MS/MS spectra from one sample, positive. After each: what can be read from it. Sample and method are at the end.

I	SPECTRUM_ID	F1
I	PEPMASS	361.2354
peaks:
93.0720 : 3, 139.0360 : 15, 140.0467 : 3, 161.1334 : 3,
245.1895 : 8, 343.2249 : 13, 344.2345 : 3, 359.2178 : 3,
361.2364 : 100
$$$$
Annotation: Ion C20H34NaO4+, likely [M+Na]+ of C20H34O4; structure open. Estimated probability 0.94. Retention 324 s.
Peak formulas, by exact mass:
  m/z 140.0467 C7H8O3+•
  m/z 161.1334 C12H17+
  m/z 245.1895 C15H26NaO+
  m/z 343.2249 C20H32NaO3+
  m/z 344.2345 C20H33NaO3+•
  m/z 361.2364 C20H34NaO4+ (precursor)

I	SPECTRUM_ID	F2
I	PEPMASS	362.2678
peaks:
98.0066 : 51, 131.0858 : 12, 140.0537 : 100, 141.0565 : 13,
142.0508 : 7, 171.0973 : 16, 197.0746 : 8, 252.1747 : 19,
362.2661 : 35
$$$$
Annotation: Fragments with one fitting formula: 142.0508 C6H8NO3+, 131.0858 C10H11+. Retention 341 s.

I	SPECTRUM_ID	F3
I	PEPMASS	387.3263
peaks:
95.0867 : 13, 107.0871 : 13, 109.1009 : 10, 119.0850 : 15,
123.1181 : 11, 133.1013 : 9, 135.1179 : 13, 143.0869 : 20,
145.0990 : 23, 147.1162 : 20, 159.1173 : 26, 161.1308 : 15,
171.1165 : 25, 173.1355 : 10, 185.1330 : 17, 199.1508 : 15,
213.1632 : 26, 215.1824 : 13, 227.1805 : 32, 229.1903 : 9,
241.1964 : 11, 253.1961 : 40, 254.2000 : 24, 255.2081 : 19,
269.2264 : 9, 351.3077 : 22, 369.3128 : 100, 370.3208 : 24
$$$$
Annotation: The ion is C26H43O2+. This scan alone may not settle the call. Retention 345 s.

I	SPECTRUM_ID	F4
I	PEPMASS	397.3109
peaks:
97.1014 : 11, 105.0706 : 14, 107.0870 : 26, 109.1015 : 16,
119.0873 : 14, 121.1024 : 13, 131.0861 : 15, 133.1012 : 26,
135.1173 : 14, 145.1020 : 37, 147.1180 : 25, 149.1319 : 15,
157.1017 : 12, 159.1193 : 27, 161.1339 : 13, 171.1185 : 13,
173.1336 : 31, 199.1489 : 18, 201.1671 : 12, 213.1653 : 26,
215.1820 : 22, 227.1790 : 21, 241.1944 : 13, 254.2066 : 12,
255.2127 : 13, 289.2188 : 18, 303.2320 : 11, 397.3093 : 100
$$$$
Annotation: Fragments with one fitting formula: 173.1336 C13H17+, 171.1185 C13H15+, 161.1339 C12H17+, 157.1017 C12H13+, 147.1180 C11H15+, 145.1020 C11H13+, 135.1173 C10H15+, 131.0861 C10H11+, 121.1024 C9H13+, 119.0873 C9H11+, 109.1015 C8H13+, 107.0870 C8H11+, 105.0706 C8H9+, 97.1014 C7H13+. Retention 357 s.

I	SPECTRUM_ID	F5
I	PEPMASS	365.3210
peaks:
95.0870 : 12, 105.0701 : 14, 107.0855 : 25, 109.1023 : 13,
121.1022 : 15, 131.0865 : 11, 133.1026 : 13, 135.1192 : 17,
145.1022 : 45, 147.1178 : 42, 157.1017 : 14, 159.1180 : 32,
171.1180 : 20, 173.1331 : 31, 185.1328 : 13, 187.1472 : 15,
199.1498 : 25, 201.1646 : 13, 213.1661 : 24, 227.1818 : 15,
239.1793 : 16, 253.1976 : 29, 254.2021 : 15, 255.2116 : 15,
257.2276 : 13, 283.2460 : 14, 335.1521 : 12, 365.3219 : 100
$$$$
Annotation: Best ion formula, uncertain: C27H41+. Estimated probability 0.79. Retention 358 s.
Peak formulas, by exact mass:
  m/z 95.0870 C7H11+
  m/z 105.0701 C8H9+
  m/z 107.0855 C8H11+
  m/z 109.1023 C8H13+
  m/z 121.1022 C9H13+
  m/z 131.0865 C10H11+
  m/z 133.1026 C10H13+
  m/z 145.1022 C11H13+
  m/z 147.1178 C11H15+
  m/z 157.1017 C12H13+
  m/z 159.1180 C12H15+
  m/z 171.1180 C13H15+
  m/z 173.1331 C13H17+
  m/z 185.1328 C14H17+
  m/z 199.1498 C15H19+
  m/z 201.1646 C15H21+
  m/z 213.1661 C16H21+
  m/z 227.1818 C17H23+
  m/z 253.1976 C19H25+
  m/z 255.2116 C19H27+
  m/z 257.2276 C19H29+
  m/z 365.3219 C27H41+ (precursor)

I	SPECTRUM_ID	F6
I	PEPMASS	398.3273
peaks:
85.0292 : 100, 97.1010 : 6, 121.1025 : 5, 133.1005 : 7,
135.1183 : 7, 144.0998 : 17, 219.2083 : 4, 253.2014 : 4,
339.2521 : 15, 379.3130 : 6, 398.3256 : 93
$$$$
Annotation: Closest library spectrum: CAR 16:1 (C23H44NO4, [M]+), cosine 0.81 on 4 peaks; too weak to name it. Tentative formulas, best first: C23H44NO4+ (score 0.54, explains 57%). If right, neutral C23H43NO4, [M+H]+. If C23H44NO4+: assigned ions: 135.1183 C10H15+, 121.1025 C9H13+, 97.1010 C7H13+, 85.0292 C4H5O2+. Retention 373 s.

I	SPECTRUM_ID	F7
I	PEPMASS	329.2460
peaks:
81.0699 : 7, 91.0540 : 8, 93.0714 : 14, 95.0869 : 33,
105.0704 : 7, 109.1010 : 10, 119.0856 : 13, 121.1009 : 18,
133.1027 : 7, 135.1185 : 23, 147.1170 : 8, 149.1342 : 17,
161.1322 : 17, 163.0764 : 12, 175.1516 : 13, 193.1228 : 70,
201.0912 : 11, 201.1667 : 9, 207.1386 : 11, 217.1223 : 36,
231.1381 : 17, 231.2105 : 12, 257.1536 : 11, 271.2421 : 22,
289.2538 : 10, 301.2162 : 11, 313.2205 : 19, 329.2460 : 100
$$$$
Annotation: Tentative formulas, best first: C20H34NaO2+ (score 0.32, explains 91%). Mass differences fit C2H4 to 301.2162. Fragments with one fitting formula: 149.1342 C11H17+, 135.1185 C10H15+, 133.1027 C10H13+, 105.0704 C8H9+, 95.0869 C7H11+, 93.0714 C7H9+, 81.0699 C6H9+. Retention 390 s.

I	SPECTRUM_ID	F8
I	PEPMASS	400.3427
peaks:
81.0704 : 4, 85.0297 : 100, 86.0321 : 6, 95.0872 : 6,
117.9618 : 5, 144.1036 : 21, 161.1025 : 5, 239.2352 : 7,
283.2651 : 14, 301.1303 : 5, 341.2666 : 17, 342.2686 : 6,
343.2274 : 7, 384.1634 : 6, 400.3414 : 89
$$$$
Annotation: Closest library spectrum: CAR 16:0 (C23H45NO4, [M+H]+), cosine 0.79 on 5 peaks; too weak to name it. Tentative formulas, best first: C23H46NO4+ (score 0.80, explains 55%). If C23H46NO4+: main product ions: 283.2651 C18H35O2+, 144.1036 C7H14NO2+, 95.0872 C7H11+, 85.0297 C4H5O2+, 81.0704 C6H9+. Retention 395 s.

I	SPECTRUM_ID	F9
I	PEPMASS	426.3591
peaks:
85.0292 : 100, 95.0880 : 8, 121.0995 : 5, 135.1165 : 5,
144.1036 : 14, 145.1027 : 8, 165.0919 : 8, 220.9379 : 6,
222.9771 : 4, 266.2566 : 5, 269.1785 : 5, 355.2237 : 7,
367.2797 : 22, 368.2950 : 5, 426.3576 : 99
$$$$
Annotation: The ion is C25H48NO4+. Class: Fatty Acyls. This scan alone may not settle the call. Estimated probability 0.93. Retention 403 s.
Peak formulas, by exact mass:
  m/z 85.0292 C4H5O2+
  m/z 144.1036 C7H14NO2+
  m/z 145.1027 C11H13+
  m/z 165.0919 C10H13O2+
  m/z 426.3576 C25H48NO4+ (precursor)

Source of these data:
Organism or sample type: Homo sapiens
Instrument: maXis
Preparation in this study: Feces extracted in 50% MeOH with sulfamethazine, diluted 10x, C18 reversed-phase UHPLC on a Bruker maXis Impact QTOF.
Sample: treatment: no buffer; material: feces; clinical group: HIV infection with opioid and methamphetamine addiction; method: C18 RP-UHPLC, Bruker maXis Impact; extract: 50% methanol
Title: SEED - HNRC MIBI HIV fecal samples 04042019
Keywords: CMI, SEED, HIV, fecal, Human
